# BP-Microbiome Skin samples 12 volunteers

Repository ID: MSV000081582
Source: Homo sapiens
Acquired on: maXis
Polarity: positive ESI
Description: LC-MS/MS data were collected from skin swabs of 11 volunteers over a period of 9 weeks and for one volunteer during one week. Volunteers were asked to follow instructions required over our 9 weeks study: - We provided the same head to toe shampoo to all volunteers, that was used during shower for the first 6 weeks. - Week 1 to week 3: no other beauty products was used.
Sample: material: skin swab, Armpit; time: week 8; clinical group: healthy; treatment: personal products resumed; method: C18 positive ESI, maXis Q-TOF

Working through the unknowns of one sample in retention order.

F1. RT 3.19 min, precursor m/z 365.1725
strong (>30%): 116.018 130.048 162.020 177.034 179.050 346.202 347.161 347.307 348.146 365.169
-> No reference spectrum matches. Formula: undetermined. Neutral losses: NH3 to 348.146, H2O to 347.161.

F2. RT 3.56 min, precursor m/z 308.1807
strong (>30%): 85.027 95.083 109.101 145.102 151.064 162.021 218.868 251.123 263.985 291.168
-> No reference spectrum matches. Formula: undetermined. Small ions: 145.102 C11H13+, 109.101 C8H13+.

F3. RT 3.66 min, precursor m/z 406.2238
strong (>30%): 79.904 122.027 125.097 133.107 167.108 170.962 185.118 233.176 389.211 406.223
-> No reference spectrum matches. Formula: undetermined. Small ions: 125.097 C8H13O+.

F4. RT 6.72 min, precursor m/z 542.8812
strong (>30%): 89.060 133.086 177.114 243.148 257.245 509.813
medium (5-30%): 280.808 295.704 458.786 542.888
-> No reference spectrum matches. Formula: undetermined. Small ions: 89.060 C4H9O2+. Often a marker: 89.060 (polyethylene glycol unit); isomers are possible.

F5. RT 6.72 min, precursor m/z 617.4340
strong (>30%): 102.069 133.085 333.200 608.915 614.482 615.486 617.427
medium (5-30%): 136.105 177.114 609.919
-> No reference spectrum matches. Formula: undetermined.

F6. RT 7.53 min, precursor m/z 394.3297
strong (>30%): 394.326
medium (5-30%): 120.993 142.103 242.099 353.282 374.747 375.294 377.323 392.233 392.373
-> The ion is C22H45NNaO3+. This ion alone may not settle the call. Much of the strong signal is not assigned to this ion.
